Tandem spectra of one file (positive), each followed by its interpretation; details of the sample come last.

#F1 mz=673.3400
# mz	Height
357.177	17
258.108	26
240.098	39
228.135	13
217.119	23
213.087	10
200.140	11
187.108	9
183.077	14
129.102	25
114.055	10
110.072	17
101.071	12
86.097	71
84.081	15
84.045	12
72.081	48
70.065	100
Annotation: Ion formula probably C29H49N6O12+. RT = 148 s.
Peaks:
m/z 258.108 C10H16N3O5+
m/z 240.098 C10H14N3O4+
m/z 228.135 C10H18N3O3+
m/z 217.119 C9H17N2O4+
m/z 213.087 C9H13N2O4+
m/z 200.140 C9H18N3O2+
m/z 187.108 C8H15N2O3+
m/z 183.077 C8H11N2O3+
m/z 114.055 C5H8NO2+
m/z 110.072 C5H8N3+
m/z 101.071 C4H9N2O+
m/z 86.097 C5H12N+
m/z 84.081 C5H10N+
m/z 84.045 C4H6NO+
m/z 72.081 C4H10N+
m/z 70.065 C4H8N+

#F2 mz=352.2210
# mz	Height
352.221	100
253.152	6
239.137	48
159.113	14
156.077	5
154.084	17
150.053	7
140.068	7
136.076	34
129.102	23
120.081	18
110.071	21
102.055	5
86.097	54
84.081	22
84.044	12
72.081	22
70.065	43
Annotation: C16H31N3NaO4+; most likely C16H31N3O4 as [M+Na]+. No structure assigned. RT = 148 s.
Peaks:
m/z 352.221 C16H31N3NaO4+ precursor
m/z 253.152 C11H22N2NaO3+ loss of C5H9NO
m/z 239.137 C10H20N2NaO3+ loss of C6H11NO
m/z 159.113 C7H15N2O2+ loss of C9H16NNaO2
m/z 156.077 C6H10N3O2+ loss of C10H21NaO2
m/z 154.084 C6H13NNaO2+ loss of C10H18N2O2
m/z 150.053 C6H9NNaO2+
m/z 140.068 C5H11NNaO2+
m/z 136.076 C8H10NO+
m/z 120.081 C8H10N+
m/z 110.071 C5H8N3+
m/z 102.055 C4H8NO2+
m/z 86.097 C5H12N+
m/z 84.081 C5H10N+
m/z 84.044 C4H6NO+
m/z 72.081 C4H10N+
m/z 70.065 C4H8N+
Possible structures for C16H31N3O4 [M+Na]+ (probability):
Val-Val-Ile, CCC(C)C(NC(=O)C(NC(=O)C(N)C(C)C)C(C)C)C(=O)O, p=0.10
Val-Val-Leu, CC(C)CC(NC(=O)C(NC(=O)C(N)C(C)C)C(C)C)C(=O)O, p=0.03
none of these, p=0.87

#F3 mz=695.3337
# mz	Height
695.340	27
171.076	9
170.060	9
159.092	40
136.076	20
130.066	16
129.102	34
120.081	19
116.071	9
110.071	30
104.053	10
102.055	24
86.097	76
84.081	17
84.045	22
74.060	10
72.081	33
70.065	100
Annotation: Ion formula probably C28H48N8NaO11+. Another ion of the same compound would help confirm this. RT = 150 s.
Peaks:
m/z 695.340 C28H48N8NaO11+ precursor
m/z 171.076 C7H11N2O3+
m/z 170.060 C11H8NO+
m/z 159.092 C10H11N2+
m/z 136.076 C8H10NO+
m/z 130.066 C9H8N+
m/z 120.081 C8H10N+
m/z 116.071 C5H10NO2+
m/z 110.071 C5H8N3+
m/z 102.055 C4H8NO2+
m/z 86.097 C5H12N+
m/z 84.081 C5H10N+
m/z 84.045 C4H6NO+
m/z 74.060 C3H8NO+
m/z 72.081 C4H10N+
m/z 70.065 C4H8N+

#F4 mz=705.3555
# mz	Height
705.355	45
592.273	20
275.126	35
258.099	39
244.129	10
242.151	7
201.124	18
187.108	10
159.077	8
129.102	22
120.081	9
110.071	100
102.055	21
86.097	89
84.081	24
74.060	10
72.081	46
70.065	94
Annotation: Ion formula probably C32H49N8O10+. Class: Polypeptides. RT = 150 s.
Peaks:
m/z 705.355 C32H49N8O10+ precursor
m/z 592.273 C26H38N7O9+ loss of C6H11NO
m/z 275.126 C12H15N6O2+
m/z 258.099 C12H12N5O2+
m/z 244.129 C10H18N3O4+
m/z 242.151 C11H20N3O3+
m/z 201.124 C9H17N2O3+
m/z 187.108 C8H15N2O3+
m/z 159.077 C6H11N2O3+
m/z 120.081 C8H10N+
m/z 110.071 C5H8N3+
m/z 102.055 C4H8NO2+
m/z 86.097 C5H12N+
m/z 84.081 C5H10N+
m/z 74.060 C3H8NO+
m/z 72.081 C4H10N+
m/z 70.065 C4H8N+

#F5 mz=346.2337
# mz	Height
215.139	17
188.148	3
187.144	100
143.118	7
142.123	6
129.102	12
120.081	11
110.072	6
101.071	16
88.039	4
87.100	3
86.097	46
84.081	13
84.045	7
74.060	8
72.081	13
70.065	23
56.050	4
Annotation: Tentatively Thr-Leu-Ile, CCC(C)C(NC(=O)C(CC(C)C)NC(=O)C(N)C(C)O)C(=O)O or a related isomer (C16H31N3O5, [M+H]+). Class: Polypeptides. RT = 153 s.
Peaks:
m/z 215.139 C10H19N2O3+ loss of C6H13NO2
m/z 187.144 C9H19N2O2+ loss of C7H13NO3
m/z 143.118 C7H15N2O+
m/z 142.123 C8H16NO+
m/z 120.081 C8H10N+
m/z 110.072 C5H8N3+
m/z 101.071 C4H9N2O+
m/z 86.097 C5H12N+
m/z 84.081 C5H10N+
m/z 84.045 C4H6NO+
m/z 74.060 C3H8NO+
m/z 72.081 C4H10N+
m/z 70.065 C4H8N+
Possible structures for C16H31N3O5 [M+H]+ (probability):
Thr-Ile-Ile, CCC(C)C(NC(=O)C(NC(=O)C(N)C(C)O)C(C)CC)C(=O)O, p=0.18
Thr-Leu-Ile, CCC(C)C(NC(=O)C(CC(C)C)NC(=O)C(N)C(C)O)C(=O)O, p=0.05
Thr-Ile-Leu, CCC(C)C(NC(=O)C(N)C(C)O)C(=O)NC(CC(C)C)C(=O)O, p=0.04
none of these, p=0.73

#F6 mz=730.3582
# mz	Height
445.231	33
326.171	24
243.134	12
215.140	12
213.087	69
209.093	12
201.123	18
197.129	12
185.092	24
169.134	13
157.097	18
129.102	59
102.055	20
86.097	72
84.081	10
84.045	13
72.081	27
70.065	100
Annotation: Small ions: 169.134 C9H17N2O+, 157.097 C7H13N2O2+, 102.055 C4H8NO2+, 86.097 C5H12N+, 84.081 C5H10N+, 84.045 C4H6NO+, 72.081 C4H10N+, 70.065 C4H8N+. No confident formula. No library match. RT = 154 s

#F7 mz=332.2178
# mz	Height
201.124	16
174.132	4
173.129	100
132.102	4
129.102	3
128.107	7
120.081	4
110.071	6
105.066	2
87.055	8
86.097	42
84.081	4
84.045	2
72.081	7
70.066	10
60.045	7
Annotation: Tentatively Ser-Ile-Leu, CCC(C)C(NC(=O)C(N)CO)C(=O)NC(CC(C)C)C(=O)O or a related isomer (C15H29N3O5, [M+H]+). RT = 155 s.
Peaks:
m/z 201.124 C9H17N2O3+ loss of C6H13NO2
m/z 173.129 C8H17N2O2+ loss of C7H13NO3
m/z 128.107 C7H14NO+
m/z 120.081 C8H10N+
m/z 110.071 C5H8N3+
m/z 87.055 C3H7N2O+
m/z 86.097 C5H12N+
m/z 84.081 C5H10N+
m/z 72.081 C4H10N+
m/z 70.066 C4H8N+
m/z 60.045 C2H6NO+
Possible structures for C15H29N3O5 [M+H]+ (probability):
Ser-Ile-Ile, CCC(C)C(NC(=O)C(NC(=O)C(N)CO)C(C)CC)C(=O)O, p=0.16
Ser-Ile-Leu, CCC(C)C(NC(=O)C(N)CO)C(=O)NC(CC(C)C)C(=O)O, p=0.10
Ser-Leu-Leu, CC(C)CC(NC(=O)C(CC(C)C)NC(=O)C(N)CO)C(=O)O, p=0.04
Ser-Leu-Ile, CCC(C)C(NC(=O)C(CC(C)C)NC(=O)C(N)CO)C(=O)O, p=0.04
none of these, p=0.66

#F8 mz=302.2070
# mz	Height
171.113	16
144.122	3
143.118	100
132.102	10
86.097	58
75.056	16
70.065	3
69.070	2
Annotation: Tentatively Gly-Leu-Ile, CCC(C)C(NC(=O)C(CC(C)C)NC(=O)CN)C(=O)O or a related isomer (C14H27N3O4, [M+H]+). RT = 156 s.
Peaks:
m/z 171.113 C8H15N2O2+ loss of C6H13NO2
m/z 143.118 C7H15N2O+ loss of C7H13NO3
m/z 132.102 C6H14NO2+ loss of C8H14N2O2
m/z 86.097 C5H12N+
m/z 75.056 C2H7N2O+
Possible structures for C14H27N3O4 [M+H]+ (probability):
Gly-Ile-Ile, CCC(C)C(NC(=O)C(NC(=O)CN)C(C)CC)C(=O)O, p=0.17
Gly-Leu-Ile, CCC(C)C(NC(=O)C(CC(C)C)NC(=O)CN)C(=O)O, p=0.05
Gly-Ile-Leu, CCC(C)C(NC(=O)CN)C(=O)NC(CC(C)C)C(=O)O, p=0.04
none of these, p=0.74

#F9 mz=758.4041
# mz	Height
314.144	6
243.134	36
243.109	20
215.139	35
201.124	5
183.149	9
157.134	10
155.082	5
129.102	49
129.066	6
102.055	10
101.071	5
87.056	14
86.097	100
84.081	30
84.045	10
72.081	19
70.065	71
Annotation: Ion formula probably C32H56N9O12+. RT = 156 s.
Peaks:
m/z 314.144 C11H24NO9+
m/z 215.139 C10H19N2O3+
m/z 201.124 C9H17N2O3+
m/z 183.149 C10H19N2O+
m/z 157.134 C8H17N2O+
m/z 155.082 C7H11N2O2+
m/z 129.066 C5H9N2O2+
m/z 102.055 C4H8NO2+
m/z 101.071 C4H9N2O+
m/z 87.056 C3H7N2O+
m/z 86.097 C5H12N+
m/z 84.081 C5H10N+
m/z 84.045 C4H6NO+
m/z 72.081 C4H10N+
m/z 70.065 C4H8N+

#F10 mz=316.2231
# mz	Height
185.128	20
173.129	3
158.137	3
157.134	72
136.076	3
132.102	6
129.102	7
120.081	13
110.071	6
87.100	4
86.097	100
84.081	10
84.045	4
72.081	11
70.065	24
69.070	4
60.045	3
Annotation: Tentatively Ala-Leu-Ile, CCC(C)C(NC(=O)C(CC(C)C)NC(=O)C(C)N)C(=O)O or a related isomer (C15H29N3O4, [M+H]+). RT = 157 s.
Peaks:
m/z 185.128 C9H17N2O2+ loss of C6H13NO2
m/z 157.134 C8H17N2O+ loss of C7H13NO3
m/z 132.102 C6H14NO2+ loss of C9H16N2O2
m/z 120.081 C8H10N+ loss of C7H20N2O4
m/z 110.071 C5H8N3+
m/z 86.097 C5H12N+
m/z 84.081 C5H10N+
m/z 72.081 C4H10N+
m/z 70.065 C4H8N+

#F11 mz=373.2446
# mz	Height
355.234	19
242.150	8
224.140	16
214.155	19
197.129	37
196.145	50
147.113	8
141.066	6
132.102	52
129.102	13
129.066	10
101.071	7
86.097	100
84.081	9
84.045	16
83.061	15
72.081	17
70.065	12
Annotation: Tentatively Gln-Leu-Ile, CCC(C)C(NC(=O)C(CC(C)C)NC(=O)C(N)CCC(N)=O)C(=O)O or a related isomer (C17H32N4O5, [M+H]+). RT = 157 s.
Peaks:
m/z 355.234 C17H31N4O4+ loss of H2O
m/z 242.150 C11H20N3O3+ loss of C6H13NO2
m/z 224.140 C11H18N3O2+ loss of C6H15NO3
m/z 214.155 C10H20N3O2+ loss of C7H13NO3
m/z 197.129 C10H17N2O2+ loss of C7H16N2O3
m/z 196.145 C10H18N3O+ loss of C7H15NO4
m/z 147.113 C6H15N2O2+
m/z 141.066 C6H9N2O2+
m/z 132.102 C6H14NO2+
m/z 129.066 C5H9N2O2+
m/z 101.071 C4H9N2O+
m/z 86.097 C5H12N+
m/z 84.081 C5H10N+
m/z 84.045 C4H6NO+
m/z 83.061 C4H7N2+
m/z 72.081 C4H10N+
m/z 70.065 C4H8N+
Possible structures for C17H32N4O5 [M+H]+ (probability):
Gln-Ile-Leu, CCC(C)C(NC(=O)C(N)CCC(N)=O)C(=O)NC(CC(C)C)C(=O)O, p=0.08
Gln-Leu-Ile, CCC(C)C(NC(=O)C(CC(C)C)NC(=O)C(N)CCC(N)=O)C(=O)O, p=0.05
Gln-Leu-Leu, CC(C)CC(NC(=O)C(CC(C)C)NC(=O)C(N)CCC(N)=O)C(=O)O, p=0.05
none of these, p=0.82

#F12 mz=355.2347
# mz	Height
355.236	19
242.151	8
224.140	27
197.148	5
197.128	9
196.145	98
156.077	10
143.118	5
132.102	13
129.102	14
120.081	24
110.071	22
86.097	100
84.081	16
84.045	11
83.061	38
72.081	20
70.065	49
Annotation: Ion formula probably C17H31N4O4+. Another ion of the same compound would help confirm this. RT = 158 s.
Peaks:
m/z 355.236 C17H31N4O4+ precursor
m/z 242.151 C11H20N3O3+ loss of C6H11NO
m/z 224.140 C11H18N3O2+ loss of C6H13NO2
m/z 197.128 C10H17N2O2+ loss of C7H14N2O2
m/z 196.145 C10H18N3O+ loss of C7H13NO3
m/z 156.077 C6H10N3O2+ loss of C11H21NO2
m/z 143.118 C7H15N2O+
m/z 132.102 C6H14NO2+
m/z 120.081 C8H10N+
m/z 110.071 C5H8N3+
m/z 86.097 C5H12N+
m/z 84.081 C5H10N+
m/z 84.045 C4H6NO+
m/z 83.061 C4H7N2+
m/z 72.081 C4H10N+
m/z 70.065 C4H8N+

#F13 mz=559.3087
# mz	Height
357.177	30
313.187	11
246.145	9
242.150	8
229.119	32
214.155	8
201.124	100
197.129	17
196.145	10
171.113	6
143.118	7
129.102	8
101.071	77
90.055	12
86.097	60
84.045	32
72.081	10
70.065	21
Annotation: C24H43N6O9+; most likely C24H42N6O9 as [M+H]+. No structure assigned. RT = 159 s.
Peaks:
m/z 357.177 C15H25N4O6+
m/z 246.145 C10H20N3O4+
m/z 242.150 C11H20N3O3+
m/z 229.119 C10H17N2O4+
m/z 214.155 C10H20N3O2+
m/z 201.124 C9H17N2O3+
m/z 197.129 C10H17N2O2+
m/z 196.145 C10H18N3O+
m/z 171.113 C8H15N2O2+
m/z 143.118 C7H15N2O+
m/z 101.071 C4H9N2O+
m/z 90.055 C3H8NO2+
m/z 86.097 C5H12N+
m/z 84.045 C4H6NO+
m/z 72.081 C4H10N+
m/z 70.065 C4H8N+
Possible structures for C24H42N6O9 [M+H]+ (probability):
CC(C)CC(NC(=O)C(N)CC(=O)O)C(=O)NC(CCC(N)=O)C(=O)NC(CC(C)C)C(=O)NC(C)C(=O)O (in silico), p=0.10
none of these, p=0.90

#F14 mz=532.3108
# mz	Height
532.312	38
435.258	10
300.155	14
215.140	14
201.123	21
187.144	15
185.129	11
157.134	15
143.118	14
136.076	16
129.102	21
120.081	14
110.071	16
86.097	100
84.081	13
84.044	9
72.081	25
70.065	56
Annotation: C25H43N5NaO6+; most likely C25H43N5O6 as [M+Na]+. No structure assigned. RT = 159 s.
Peaks:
m/z 532.312 C25H43N5NaO6+ precursor
m/z 435.258 C20H36N4NaO5+ loss of C5H7NO
m/z 300.155 C13H22N3O5+
m/z 215.140 C10H19N2O3+
m/z 201.123 C9H17N2O3+
m/z 187.144 C9H19N2O2+
m/z 185.129 C9H17N2O2+
m/z 157.134 C8H17N2O+
m/z 143.118 C7H15N2O+
m/z 136.076 C8H10NO+
m/z 120.081 C8H10N+
m/z 110.071 C5H8N3+
m/z 86.097 C5H12N+
m/z 84.081 C5H10N+
m/z 84.044 C4H6NO+
m/z 72.081 C4H10N+
m/z 70.065 C4H8N+

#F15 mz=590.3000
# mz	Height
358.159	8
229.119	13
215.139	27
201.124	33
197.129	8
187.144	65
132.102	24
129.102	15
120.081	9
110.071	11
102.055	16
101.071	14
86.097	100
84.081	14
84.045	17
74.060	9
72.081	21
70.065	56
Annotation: Small ions: 132.102 C6H14NO2+, 120.081 C8H10N+, 110.071 C5H8N3+, 102.055 C4H8NO2+, 101.071 C4H9N2O+, 86.097 C5H12N+, 84.081 C5H10N+, 84.045 C4H6NO+, 74.060 C3H8NO+, 72.081 C4H10N+, 70.065 C4H8N+. No confident formula. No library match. RT = 160 s

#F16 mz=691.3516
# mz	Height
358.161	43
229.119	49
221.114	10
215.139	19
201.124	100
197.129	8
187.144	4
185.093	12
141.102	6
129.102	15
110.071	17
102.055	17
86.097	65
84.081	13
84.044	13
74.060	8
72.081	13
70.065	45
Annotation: Ion formula probably C29H51N6O13+. RT = 162 s.
Peaks:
m/z 358.161 C15H24N3O7+
m/z 229.119 C10H17N2O4+
m/z 215.139 C10H19N2O3+
m/z 201.124 C9H17N2O3+
m/z 197.129 C10H17N2O2+
m/z 185.093 C8H13N2O3+
m/z 141.102 C7H13N2O+
m/z 110.071 C5H8N3+
m/z 102.055 C4H8NO2+
m/z 86.097 C5H12N+
m/z 84.081 C5H10N+
m/z 84.044 C4H6NO+
m/z 74.060 C3H8NO+
m/z 72.081 C4H10N+
m/z 70.065 C4H8N+

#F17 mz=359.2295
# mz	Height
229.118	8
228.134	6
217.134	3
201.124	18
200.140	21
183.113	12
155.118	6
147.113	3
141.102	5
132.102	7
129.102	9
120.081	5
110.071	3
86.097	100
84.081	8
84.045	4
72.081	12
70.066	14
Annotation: Tentatively Asn-Leu-Ile, CCC(C)C(NC(=O)C(CC(C)C)NC(=O)C(N)CC(N)=O)C(=O)O or a related isomer (C16H30N4O5, [M+H]+). Class: Polypeptides. RT = 162 s.
Peaks:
m/z 229.118 C10H17N2O4+ loss of C6H14N2O
m/z 228.134 C10H18N3O3+ loss of C6H13NO2
m/z 201.124 C9H17N2O3+ loss of C7H14N2O2
m/z 200.140 C9H18N3O2+ loss of C7H13NO3
m/z 183.113 C9H15N2O2+ loss of C7H16N2O3
m/z 155.118 C8H15N2O+
m/z 141.102 C7H13N2O+
m/z 132.102 C6H14NO2+
m/z 120.081 C8H10N+
m/z 86.097 C5H12N+
m/z 84.081 C5H10N+
m/z 72.081 C4H10N+
m/z 70.066 C4H8N+

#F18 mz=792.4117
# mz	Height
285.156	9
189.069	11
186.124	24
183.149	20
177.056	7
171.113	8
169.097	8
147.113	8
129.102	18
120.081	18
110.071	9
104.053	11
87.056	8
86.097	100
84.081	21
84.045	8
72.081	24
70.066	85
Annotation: Ion formula probably C33H62N9O9S2+. RT = 162 s.
Peaks:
m/z 186.124 C8H16N3O2+
m/z 183.149 C10H19N2O+
m/z 171.113 C8H15N2O2+
m/z 147.113 C6H15N2O2+
m/z 120.081 C8H10N+
m/z 110.071 C5H8N3+
m/z 104.053 C4H10NS+
m/z 87.056 C3H7N2O+
m/z 86.097 C5H12N+
m/z 84.081 C5H10N+
m/z 84.045 C4H6NO+
m/z 72.081 C4H10N+
m/z 70.066 C4H8N+

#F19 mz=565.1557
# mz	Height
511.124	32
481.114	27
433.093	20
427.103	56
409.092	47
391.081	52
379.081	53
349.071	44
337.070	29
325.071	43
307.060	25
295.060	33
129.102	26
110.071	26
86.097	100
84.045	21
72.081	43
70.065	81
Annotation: Mass differences fit 3 H2O to 511.124. Small ions: 110.071 C5H8N3+, 86.097 C5H12N+, 84.045 C4H6NO+, 72.081 C4H10N+, 70.065 C4H8N+. No confident formula. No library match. RT = 163 s

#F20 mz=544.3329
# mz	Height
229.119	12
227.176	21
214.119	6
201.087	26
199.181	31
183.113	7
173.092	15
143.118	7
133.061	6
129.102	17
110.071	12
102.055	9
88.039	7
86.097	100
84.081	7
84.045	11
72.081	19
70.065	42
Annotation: C25H46N5O8+; most likely C25H45N5O8 as [M+H]+. No structure assigned. RT = 163 s.
Peaks:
m/z 229.119 C10H17N2O4+
m/z 227.176 C12H23N2O2+
m/z 214.119 C9H16N3O3+
m/z 201.087 C8H13N2O4+
m/z 199.181 C11H23N2O+
m/z 183.113 C9H15N2O2+
m/z 173.092 C7H13N2O3+
m/z 143.118 C7H15N2O+
m/z 133.061 C4H9N2O3+
m/z 110.071 C5H8N3+
m/z 102.055 C4H8NO2+
m/z 88.039 C3H6NO2+
m/z 86.097 C5H12N+
m/z 84.081 C5H10N+
m/z 84.045 C4H6NO+
m/z 72.081 C4H10N+
m/z 70.065 C4H8N+

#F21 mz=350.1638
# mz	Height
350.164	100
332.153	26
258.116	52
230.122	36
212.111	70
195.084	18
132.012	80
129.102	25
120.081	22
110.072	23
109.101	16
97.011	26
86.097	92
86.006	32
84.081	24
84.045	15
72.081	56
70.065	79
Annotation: C15H28NO6S+; most likely C15H27NO6S as [M+H]+. No structure assigned. RT = 164 s.
Peaks:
m/z 350.164 C15H28NO6S+ precursor
m/z 332.153 C15H26NO5S+ loss of H2O
m/z 258.116 C12H20NO3S+ loss of C3H8O3
m/z 230.122 C11H20NO2S+ loss of C4H8O4
m/z 212.111 C11H18NOS+ loss of C4H10O5
m/z 132.012 C4H6NO2S+
m/z 120.081 C8H10N+
m/z 109.101 C8H13+
m/z 97.011 C5H5S+
m/z 86.097 C5H12N+
m/z 86.006 C3H4NS+
m/z 84.081 C5H10N+
m/z 84.045 C4H6NO+
m/z 72.081 C4H10N+
m/z 70.065 C4H8N+
Possible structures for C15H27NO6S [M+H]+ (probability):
O=C(CCCCCCCC1NC(C(=O)O)CS1)OCC(O)CO (in silico), p=0.21
none of these, p=0.79

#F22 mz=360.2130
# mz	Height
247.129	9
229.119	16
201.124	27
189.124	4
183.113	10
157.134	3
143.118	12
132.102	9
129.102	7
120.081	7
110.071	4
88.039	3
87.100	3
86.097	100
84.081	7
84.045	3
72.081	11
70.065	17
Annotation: Tentatively Leu-Asp-Ile, CCC(C)C(NC(=O)C(CC(=O)O)NC(=O)C(N)CC(C)C)C(=O)O or a related isomer (C16H29N3O6, [M+H]+). RT = 165 s.
Peaks:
m/z 247.129 C10H19N2O5+ loss of C6H11NO
m/z 229.119 C10H17N2O4+ loss of C6H13NO2
m/z 201.124 C9H17N2O3+ loss of C7H13NO3
m/z 183.113 C9H15N2O2+ loss of C7H15NO4
m/z 143.118 C7H15N2O+
m/z 132.102 C6H14NO2+
m/z 120.081 C8H10N+
m/z 110.071 C5H8N3+
m/z 86.097 C5H12N+
m/z 84.081 C5H10N+
m/z 72.081 C4H10N+
m/z 70.065 C4H8N+
Possible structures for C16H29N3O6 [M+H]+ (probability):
Ile-Asp-Ile, CCC(C)C(N)C(=O)NC(CC(=O)O)C(=O)NC(C(=O)O)C(C)CC, p=0.13
Leu-Asp-Ile, CCC(C)C(NC(=O)C(CC(=O)O)NC(=O)C(N)CC(C)C)C(=O)O, p=0.08
Ile-Asp-Leu, CCC(C)C(N)C(=O)NC(CC(=O)O)C(=O)NC(CC(C)C)C(=O)O, p=0.06
Leu-Asp-Leu, CC(C)CC(N)C(=O)NC(CC(=O)O)C(=O)NC(CC(C)C)C(=O)O, p=0.06
none of these, p=0.67

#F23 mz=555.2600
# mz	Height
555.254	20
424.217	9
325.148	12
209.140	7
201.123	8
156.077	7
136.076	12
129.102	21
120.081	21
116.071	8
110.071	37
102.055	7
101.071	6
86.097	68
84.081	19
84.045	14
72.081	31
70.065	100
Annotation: Small ions: 156.077 C6H10N3O2+, 136.076 C8H10NO+, 120.081 C8H10N+, 116.071 C5H10NO2+, 110.071 C5H8N3+, 102.055 C4H8NO2+, 101.071 C4H9N2O+, 86.097 C5H12N+, 84.081 C5H10N+, 84.045 C4H6NO+, 72.081 C4H10N+, 70.065 C4H8N+. Formula candidates: C32H35N4O5+ (score 0.09, explains 92%). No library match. RT = 165 s

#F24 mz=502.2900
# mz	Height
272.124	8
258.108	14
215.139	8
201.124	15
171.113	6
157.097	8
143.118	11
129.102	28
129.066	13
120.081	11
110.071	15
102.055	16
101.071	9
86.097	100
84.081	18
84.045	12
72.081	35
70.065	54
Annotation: Ion formula probably C22H40N5O8+. RT = 165 s.
Peaks:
m/z 272.124 C11H18N3O5+
m/z 258.108 C10H16N3O5+
m/z 215.139 C10H19N2O3+
m/z 201.124 C9H17N2O3+
m/z 171.113 C8H15N2O2+
m/z 157.097 C7H13N2O2+
m/z 143.118 C7H15N2O+
m/z 129.066 C5H9N2O2+
m/z 120.081 C8H10N+
m/z 110.071 C5H8N3+
m/z 102.055 C4H8NO2+
m/z 101.071 C4H9N2O+
m/z 86.097 C5H12N+
m/z 84.081 C5H10N+
m/z 84.045 C4H6NO+
m/z 72.081 C4H10N+
m/z 70.065 C4H8N+

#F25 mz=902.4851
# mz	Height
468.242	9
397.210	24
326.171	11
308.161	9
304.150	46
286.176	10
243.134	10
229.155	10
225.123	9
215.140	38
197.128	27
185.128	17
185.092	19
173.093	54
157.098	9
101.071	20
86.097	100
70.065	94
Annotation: Ion formula probably C39H68N9O15+. RT = 166 s.
Peaks:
m/z 304.150 C12H22N3O6+
m/z 286.176 C13H24N3O4+
m/z 243.134 C11H19N2O4+
m/z 229.155 C11H21N2O3+
m/z 225.123 C11H17N2O3+
m/z 215.140 C10H19N2O3+
m/z 197.128 C10H17N2O2+
m/z 185.128 C9H17N2O2+
m/z 185.092 C8H13N2O3+
m/z 173.093 C7H13N2O3+
m/z 157.098 C7H13N2O2+
m/z 101.071 C4H9N2O+
m/z 86.097 C5H12N+
m/z 70.065 C4H8N+

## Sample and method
Organism: Mus musculus
Instrument: Q Exactive
Extract: methanol-water (1:1)
Material: jejunum
Method: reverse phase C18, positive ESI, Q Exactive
Project: ABX 3D Mouse Plates 1-16
